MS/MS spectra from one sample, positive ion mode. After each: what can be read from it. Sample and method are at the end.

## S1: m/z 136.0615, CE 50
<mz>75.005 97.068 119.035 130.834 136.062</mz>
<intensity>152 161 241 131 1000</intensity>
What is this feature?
Ion formula C5H6N5+; adduct and structure open. May be an in-source fragment. Eluted at 654 s.

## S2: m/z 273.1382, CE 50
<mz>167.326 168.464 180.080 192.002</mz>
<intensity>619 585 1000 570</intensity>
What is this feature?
Ion formula C19H17N2+; adduct and structure open. This scan alone may not settle the call. Some main peaks are unassigned, so the spectrum may be mixed. The spectrum may be mixed. Eluted at 655 s.

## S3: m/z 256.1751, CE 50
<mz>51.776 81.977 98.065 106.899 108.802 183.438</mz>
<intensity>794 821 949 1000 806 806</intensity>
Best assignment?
Ion formula C10H26NO6+; adduct and structure open. Another ion of the same compound would help confirm this. Some main peaks are unassigned, so the spectrum may be mixed. Eluted at 655 s.

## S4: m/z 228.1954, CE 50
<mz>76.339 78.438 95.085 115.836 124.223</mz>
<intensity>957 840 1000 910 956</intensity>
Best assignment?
Ion formula C13H26NO2+; adduct and structure open. This scan alone may not settle the call. Some main peaks are unassigned, so the spectrum may be mixed. Eluted at 655 s.

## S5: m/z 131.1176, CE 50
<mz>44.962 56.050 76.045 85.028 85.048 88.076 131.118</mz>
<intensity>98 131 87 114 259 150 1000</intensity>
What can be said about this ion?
Ion C6H15N2O+, likely [M+H]+ of C6H14N2O; structure open. Eluted at 655 s.

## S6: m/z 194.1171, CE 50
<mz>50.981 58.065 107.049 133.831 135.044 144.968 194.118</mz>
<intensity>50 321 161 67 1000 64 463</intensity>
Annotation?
Precursor loses C3H9N to 135.044. No confident formula. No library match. Eluted at 656 s.

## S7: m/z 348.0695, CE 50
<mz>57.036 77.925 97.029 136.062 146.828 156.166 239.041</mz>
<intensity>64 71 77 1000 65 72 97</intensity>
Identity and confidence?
Tentatively adenosine 5'-monophosphate, Nc1ncnc2c1ncn2C1OC(COP(=O)(O)O)C(O)C1O or a related isomer (C10H14N5O7P, [M+H]+). Eluted at 656 s.
Annotated peaks: 136.062: C5H6N5+ | 97.029: C5H5O2+
Structure candidates for C10H14N5O7P [M+H]+, most likely first: adenosine 5'-monophosphate, Nc1ncnc2c1ncn2C1OC(COP(=O)(O)O)C(O)C1O (37%) | 2'-Adenylic acid, Nc1ncnc2c1ncn2C1OC(CO)C(O)C1OP(=O)(O)O (11%) | 3'-AMP, Nc1ncnc2c1ncn2C1OC(CO)C(OP(=O)(O)O)C1O (5%) | N=c1ncn(C2OC(COP(=O)(O)O)C(O)C2O)c2nc[nH]c12 (3%) | none of these (44%)

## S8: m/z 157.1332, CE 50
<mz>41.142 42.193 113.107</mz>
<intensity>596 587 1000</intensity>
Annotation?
Ion formula C8H17N2O+; adduct and structure open. This scan alone may not settle the call. Some main peaks are unassigned, so the spectrum may be mixed. Eluted at 656 s.

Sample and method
Organism: Homo sapiens (uninfected)
Mass spectrometer: Thermo Orbitrap Exploris 240
Dose: 41 µM
Time: 8 h
Material: red blood cells
Health: uninfected
Sample: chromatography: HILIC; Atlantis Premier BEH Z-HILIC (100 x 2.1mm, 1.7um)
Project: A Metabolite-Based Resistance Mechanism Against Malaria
